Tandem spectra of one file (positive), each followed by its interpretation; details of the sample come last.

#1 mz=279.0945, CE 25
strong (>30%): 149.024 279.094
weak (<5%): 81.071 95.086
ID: Ion formula probably C18H16OP+. This scan alone may not settle the call. Much of the strong signal is not assigned to this ion. Observed at 16.8 min.

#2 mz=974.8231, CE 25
strong (>30%): 81.071 [C6H9+] 88.113 91.055 [C7H7+] 95.087 [C7H11+] 105.071 [C8H9+] 119.086 [C9H11+] 203.180 [C15H23+] 341.307 627.538 [C41H71O4+] 653.553 673.524 [C45H69O4+]
medium (5-30%): 93.071 [C7H9+] 107.086 [C8H11+] 109.102 [C8H13+] 117.071 [C9H9+] 121.102 [C9H13+] 131.086 [C10H11+] 133.102 [C10H13+] 147.118 [C11H15+] 269.227 629.548 906.765 [C58H100NO6+]
ID: The ion is C63H108NO6+. Class: Glycerolipids. Estimated probability 0.97. Observed at 16.8 min.

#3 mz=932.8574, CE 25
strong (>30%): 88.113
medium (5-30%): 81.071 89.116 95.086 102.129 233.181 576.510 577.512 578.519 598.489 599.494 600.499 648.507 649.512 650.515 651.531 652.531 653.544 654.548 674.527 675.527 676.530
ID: The ion is C59H112NO6+. The selected precursor is its M+2 isotope peak. Estimated probability 0.93. The spectrum may be mixed. Observed at 16.7 min.

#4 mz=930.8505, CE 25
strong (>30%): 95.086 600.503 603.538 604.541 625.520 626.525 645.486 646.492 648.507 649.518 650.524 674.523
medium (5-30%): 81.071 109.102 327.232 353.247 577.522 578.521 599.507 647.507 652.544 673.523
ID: The ion is C59H112NO6+. This scan alone may not settle the call. The spectrum may be mixed. Observed at 16.8 min.

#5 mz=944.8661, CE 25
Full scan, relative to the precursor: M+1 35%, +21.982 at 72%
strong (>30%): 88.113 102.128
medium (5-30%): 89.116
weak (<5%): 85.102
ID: The ion is C60H114NO6+. This scan alone may not settle the call. Estimated probability 0.91. Observed at 16.7 min.

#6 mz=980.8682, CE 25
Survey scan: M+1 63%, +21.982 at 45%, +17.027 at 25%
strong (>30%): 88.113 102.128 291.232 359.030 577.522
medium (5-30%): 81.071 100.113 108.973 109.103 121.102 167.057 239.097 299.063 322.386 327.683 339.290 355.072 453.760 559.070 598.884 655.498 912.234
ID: Ion formula probably C63H114NO6+. Observed at 16.7 min.

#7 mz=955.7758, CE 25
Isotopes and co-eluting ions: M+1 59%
strong (>30%): 955.776 [C61H104NaO6+ precursor]
medium (5-30%): 699.536 [C45H72NaO4+]
weak (<5%): 81.071 [C6H9+] 95.086 [C7H11+] 109.102 [C8H13+] 238.932 238.962 339.292 [C21H39O3+] 379.263 [C24H36NaO2+] 575.504 577.522 597.495 [C39H65O4+] 599.504 [C37H68NaO4+] 645.488 [C41H66NaO4+] 651.537 [C41H72NaO4+] 673.521 [C43H70NaO4+] 675.534 677.554
ID: C61H104NaO6+; most likely C61H104O6 as [M+Na]+. No structure assigned. Class: Glycerolipids. This scan alone may not settle the call. Estimated probability 0.84. Observed at 16.8 min.

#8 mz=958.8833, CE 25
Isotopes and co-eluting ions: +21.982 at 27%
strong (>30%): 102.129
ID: Ion formula probably C61H116NO6+. Estimated probability 0.83. Observed at 16.8 min.

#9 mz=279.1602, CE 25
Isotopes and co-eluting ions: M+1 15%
strong (>30%): 149.024 [C8H5O3+]
weak (<5%): 81.071 95.087
ID: C16H23O4+; most likely C16H22O4 as [M+H]+. No structure assigned. Class: Benzene and substituted derivatives. Estimated probability 0.98. Observed at 16.7 min.
Chance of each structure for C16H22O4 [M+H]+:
  Dibutyl phthalate, CCCCOC(=O)c1ccccc1C(=O)OCCCC: 0.30
  Diisobutyl phthalate, CC(C)COC(=O)c1ccccc1C(=O)OCC(C)C: 0.07
  MEHP, CCCCC(CC)COC(=O)c1ccccc1C(=O)O: 0.05
  something else: 0.58

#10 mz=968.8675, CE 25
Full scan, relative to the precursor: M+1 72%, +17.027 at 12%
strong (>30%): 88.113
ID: Ion formula probably C62H114NO6+. Class: Glycerolipids. Estimated probability 0.83. Observed at 16.6 min.

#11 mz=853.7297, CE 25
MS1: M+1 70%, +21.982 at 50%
strong (>30%): 853.728 [C53H98NaO6+ precursor]
medium (5-30%): 551.506 [C33H68NaO4+] 552.509 575.506 579.536 [C35H72NaO4+] 580.540 597.488 [C37H66NaO4+]
weak (<5%): 81.071 [C6H9+] 83.087 [C6H11+] 85.102 [C6H13+] 94.856 95.087 [C7H11+] 97.102 [C7H13+] 109.102 [C8H13+] 111.118 [C8H15+] 123.117 [C9H15+] 239.238 [C16H31O+] 571.474 [C35H64NaO4+] 573.489 [C35H66NaO4+] 577.521 [C35H70NaO4+] 578.520 599.506 [C37H68NaO4+]
ID: Ion formula probably C53H98NaO6+. Class: Glycerolipids. Estimated probability 0.73. Observed at 16.9 min.

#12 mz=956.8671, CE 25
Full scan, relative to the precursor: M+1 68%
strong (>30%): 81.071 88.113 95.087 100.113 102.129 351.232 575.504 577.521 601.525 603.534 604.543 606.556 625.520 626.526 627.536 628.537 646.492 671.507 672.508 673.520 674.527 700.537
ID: Ion formula probably C61H114NO6+. This scan alone may not settle the call. Observed at 16.9 min.

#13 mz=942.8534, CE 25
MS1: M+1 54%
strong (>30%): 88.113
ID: Ion formula probably C60H112NO6+. This scan alone may not settle the call. Estimated probability 0.78. Observed at 16.7 min.

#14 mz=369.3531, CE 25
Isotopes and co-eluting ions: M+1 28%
strong (>30%): 369.353 [C27H45+ precursor]
medium (5-30%): 81.071 [C6H9+] 95.086 [C7H11+] 109.102 [C8H13+] 123.118 [C9H15+] 135.118 [C10H15+] 147.117 [C11H15+] 149.133 [C11H17+] 161.133 [C12H17+] 175.149 [C13H19+] 189.164 203.180 [C15H23+] 215.180 [C16H23+] 233.227 243.211 257.228 [C19H29+] 259.243
weak (<5%): 83.086 [C6H11+] 97.102 [C7H13+] 121.102 [C9H13+] 163.149 [C12H19+] 287.275
ID: Tentatively Cholesterol, CC(C)CCCC(C)C1CCC2C3CC=C4CC(O)CCC4(C)C3CCC12C or a related isomer (C27H46O, [M+H-H2O]+). Class: Steroids and steroid derivatives. Estimated probability 0.61. Observed at 16.8 min.
Chance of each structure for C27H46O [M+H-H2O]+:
  Cholesterol, CC(C)CCCC(C)C1CCC2C3CC=C4CC(O)CCC4(C)C3CCC12C: 0.43
  something else: 0.57

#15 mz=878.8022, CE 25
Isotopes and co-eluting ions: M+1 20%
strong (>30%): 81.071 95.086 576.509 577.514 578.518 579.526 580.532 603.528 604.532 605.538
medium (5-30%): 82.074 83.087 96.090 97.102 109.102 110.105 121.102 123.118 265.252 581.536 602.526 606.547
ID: Ion formula probably C55H106NO6+. The selected precursor is its M+2 isotope peak. Estimated probability 0.66. Observed at 16.8 min.

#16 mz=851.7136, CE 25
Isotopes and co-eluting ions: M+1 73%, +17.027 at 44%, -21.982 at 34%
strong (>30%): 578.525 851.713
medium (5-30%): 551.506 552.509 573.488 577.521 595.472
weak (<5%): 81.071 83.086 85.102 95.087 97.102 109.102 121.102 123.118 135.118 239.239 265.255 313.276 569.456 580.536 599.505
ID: The ion is C53H96NaO6+. This ion alone may not settle the call. Observed at 16.7 min.

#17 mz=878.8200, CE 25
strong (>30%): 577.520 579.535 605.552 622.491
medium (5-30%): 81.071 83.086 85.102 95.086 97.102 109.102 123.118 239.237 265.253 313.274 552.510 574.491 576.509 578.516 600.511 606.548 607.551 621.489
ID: The ion is C55H108NO6+. This scan alone may not settle the call. The spectrum may be mixed. Observed at 16.7 min.

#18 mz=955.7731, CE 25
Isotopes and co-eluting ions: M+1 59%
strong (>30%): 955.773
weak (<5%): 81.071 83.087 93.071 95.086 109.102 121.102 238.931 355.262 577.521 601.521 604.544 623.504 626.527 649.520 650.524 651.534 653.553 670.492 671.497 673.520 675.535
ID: Low-mass fragments fit 121.102 C9H13+, 109.102 C8H13+, 95.086 C7H11+, 93.071 C7H9+, 83.087 C6H11+, 81.071 C6H9+. Observed at 16.6 min.

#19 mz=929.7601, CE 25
strong (>30%): 929.761 [C59H102NaO6+ precursor]
medium (5-30%): 81.071 [C6H9+] 95.086 [C7H11+] 577.522 599.504 [C37H68NaO4+] 603.529 629.546 630.555 631.560 673.520 [C43H70NaO4+]
weak (<5%): 83.087 [C6H11+] 109.102 [C8H13+] 121.102 [C9H13+] 135.118 [C10H15+] 353.246 601.516 602.524 604.532 628.540 632.564 647.505 [C41H68NaO4+] 651.536 [C41H72NaO4+]
ID: The ion is C59H102NaO6+. Class: Glycerolipids. Estimated probability 0.95. The spectrum may be mixed. Observed at 16.8 min.

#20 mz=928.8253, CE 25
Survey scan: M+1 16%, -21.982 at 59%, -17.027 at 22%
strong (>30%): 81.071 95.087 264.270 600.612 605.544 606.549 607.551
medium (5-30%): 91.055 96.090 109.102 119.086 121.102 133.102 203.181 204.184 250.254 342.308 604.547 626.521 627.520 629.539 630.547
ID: Ion formula probably C59H108NO6+. Class: Glycerolipids. The selected precursor is its M+2 isotope peak. Estimated probability 0.89. Observed at 16.8 min.

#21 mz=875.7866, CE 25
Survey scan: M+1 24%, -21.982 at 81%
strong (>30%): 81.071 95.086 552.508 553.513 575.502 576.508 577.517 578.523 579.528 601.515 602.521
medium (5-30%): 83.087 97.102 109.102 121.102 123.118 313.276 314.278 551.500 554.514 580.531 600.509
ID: Ion formula probably C54H103N2O6+. Observed at 16.7 min.

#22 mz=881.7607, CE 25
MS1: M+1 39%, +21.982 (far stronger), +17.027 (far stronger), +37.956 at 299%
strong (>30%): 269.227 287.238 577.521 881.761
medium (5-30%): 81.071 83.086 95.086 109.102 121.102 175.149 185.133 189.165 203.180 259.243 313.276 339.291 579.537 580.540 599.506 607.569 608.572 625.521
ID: The ion is C57H101O6+. Observed at 16.7 min.

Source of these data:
Source: Mus musculus
Mass spectrometer: Thermo Q Exactive Plus Orbitrap
Sample: time: 16 weeks; material: liver; method: positive mode, reversed phase C18; genotype: wild type; treatment: high-fat diet; chromatography: Reversed phase; ACQUITY UPLC CSH C18 (100 x 2.1mm,1.7um)
Project: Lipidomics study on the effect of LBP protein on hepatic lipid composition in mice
